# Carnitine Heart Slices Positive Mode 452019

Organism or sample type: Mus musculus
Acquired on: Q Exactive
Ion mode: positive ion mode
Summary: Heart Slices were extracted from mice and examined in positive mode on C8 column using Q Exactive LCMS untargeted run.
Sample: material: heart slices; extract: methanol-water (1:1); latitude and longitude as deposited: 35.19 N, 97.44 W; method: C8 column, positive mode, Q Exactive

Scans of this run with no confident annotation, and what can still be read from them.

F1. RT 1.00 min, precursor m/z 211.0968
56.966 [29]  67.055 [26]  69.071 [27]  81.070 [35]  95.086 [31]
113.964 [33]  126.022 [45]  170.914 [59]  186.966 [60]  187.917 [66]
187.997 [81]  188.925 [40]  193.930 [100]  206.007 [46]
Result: Small ions: 95.086 C7H11+, 81.070 C6H9+, 69.071 C5H9+, 67.055 C5H7+.

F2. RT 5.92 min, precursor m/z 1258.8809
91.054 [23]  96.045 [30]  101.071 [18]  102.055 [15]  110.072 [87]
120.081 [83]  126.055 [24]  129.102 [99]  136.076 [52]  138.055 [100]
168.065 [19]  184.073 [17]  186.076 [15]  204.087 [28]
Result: Small ions: 136.076 C8H10NO+, 120.081 C8H10N+, 110.072 C5H8N3+, 102.055 C4H8NO2+, 101.071 C4H9N2O+, 96.045 C5H6NO+, 91.054 C7H7+.

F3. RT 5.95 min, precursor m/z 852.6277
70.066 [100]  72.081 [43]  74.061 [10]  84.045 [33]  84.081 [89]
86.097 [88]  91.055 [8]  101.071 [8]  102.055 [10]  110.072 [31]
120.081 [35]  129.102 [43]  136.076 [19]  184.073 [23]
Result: Small ions: 120.081 C8H10N+, 110.072 C5H8N3+, 102.055 C4H8NO2+, 101.071 C4H9N2O+, 91.055 C7H7+, 86.097 C5H12N+, 84.081 C5H10N+, 84.045 C4H6NO+, 74.061 C3H8NO+, 72.081 C4H10N+, 70.066 C4H8N+.

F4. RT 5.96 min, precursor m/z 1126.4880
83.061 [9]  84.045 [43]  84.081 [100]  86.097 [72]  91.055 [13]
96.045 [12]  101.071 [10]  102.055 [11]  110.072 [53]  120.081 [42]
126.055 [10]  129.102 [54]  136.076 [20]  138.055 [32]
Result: Small ions: 120.081 C8H10N+, 110.072 C5H8N3+, 102.055 C4H8NO2+, 101.071 C4H9N2O+, 96.045 C5H6NO+, 91.055 C7H7+, 86.097 C5H12N+, 84.081 C5H10N+, 84.045 C4H6NO+, 83.061 C4H7N2+.

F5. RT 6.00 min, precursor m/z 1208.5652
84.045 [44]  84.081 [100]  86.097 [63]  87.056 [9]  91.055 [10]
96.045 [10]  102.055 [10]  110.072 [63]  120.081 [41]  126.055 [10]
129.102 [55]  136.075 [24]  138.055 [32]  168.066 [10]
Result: Small ions: 126.055 C6H8NO2+, 120.081 C8H10N+, 110.072 C5H8N3+, 102.055 C4H8NO2+, 96.045 C5H6NO+, 91.055 C7H7+, 87.056 C3H7N2O+, 86.097 C5H12N+, 84.081 C5H10N+, 84.045 C4H6NO+.

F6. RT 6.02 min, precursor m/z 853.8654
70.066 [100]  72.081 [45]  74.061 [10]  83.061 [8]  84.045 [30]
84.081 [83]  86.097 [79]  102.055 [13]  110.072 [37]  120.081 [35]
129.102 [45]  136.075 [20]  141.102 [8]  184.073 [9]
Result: Small ions: 120.081 C8H10N+, 110.072 C5H8N3+, 102.055 C4H8NO2+, 86.097 C5H12N+, 84.081 C5H10N+, 84.045 C4H6NO+, 83.061 C4H7N2+, 74.061 C3H8NO+, 72.081 C4H10N+, 70.066 C4H8N+.

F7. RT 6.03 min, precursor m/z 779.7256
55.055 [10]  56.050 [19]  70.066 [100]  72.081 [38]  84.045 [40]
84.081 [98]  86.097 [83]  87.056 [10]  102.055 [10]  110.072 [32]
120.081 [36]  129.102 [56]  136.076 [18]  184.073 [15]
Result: Small ions: 120.081 C8H10N+, 110.072 C5H8N3+, 102.055 C4H8NO2+, 87.056 C3H7N2O+, 86.097 C5H12N+, 84.081 C5H10N+, 84.045 C4H6NO+, 72.081 C4H10N+, 70.066 C4H8N+, 56.050 C3H6N+, 55.055 C4H7+.

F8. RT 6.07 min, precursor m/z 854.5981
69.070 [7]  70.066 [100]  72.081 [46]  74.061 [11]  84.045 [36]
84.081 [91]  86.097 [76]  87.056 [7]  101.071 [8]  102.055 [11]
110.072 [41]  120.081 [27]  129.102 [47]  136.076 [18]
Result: Small ions: 120.081 C8H10N+, 110.072 C5H8N3+, 102.055 C4H8NO2+, 101.071 C4H9N2O+, 87.056 C3H7N2O+, 86.097 C5H12N+, 84.081 C5H10N+, 84.045 C4H6NO+, 74.061 C3H8NO+, 72.081 C4H10N+, 70.066 C4H8N+, 69.070 C5H9+.

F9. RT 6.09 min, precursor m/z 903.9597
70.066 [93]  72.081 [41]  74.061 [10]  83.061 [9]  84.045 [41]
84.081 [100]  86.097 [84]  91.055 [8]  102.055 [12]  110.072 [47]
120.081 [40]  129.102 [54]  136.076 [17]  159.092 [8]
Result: Small ions: 159.092 C10H11N2+, 120.081 C8H10N+, 110.072 C5H8N3+, 102.055 C4H8NO2+, 91.055 C7H7+, 86.097 C5H12N+, 84.081 C5H10N+, 84.045 C4H6NO+, 83.061 C4H7N2+, 74.061 C3H8NO+, 72.081 C4H10N+, 70.066 C4H8N+.

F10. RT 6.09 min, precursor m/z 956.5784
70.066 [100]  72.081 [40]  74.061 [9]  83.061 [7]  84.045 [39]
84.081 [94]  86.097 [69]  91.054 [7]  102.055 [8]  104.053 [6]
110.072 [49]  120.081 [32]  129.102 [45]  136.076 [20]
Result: Small ions: 136.076 C8H10NO+, 120.081 C8H10N+, 110.072 C5H8N3+, 102.055 C4H8NO2+, 91.054 C7H7+, 86.097 C5H12N+, 84.081 C5H10N+, 84.045 C4H6NO+, 83.061 C4H7N2+, 74.061 C3H8NO+, 72.081 C4H10N+, 70.066 C4H8N+.
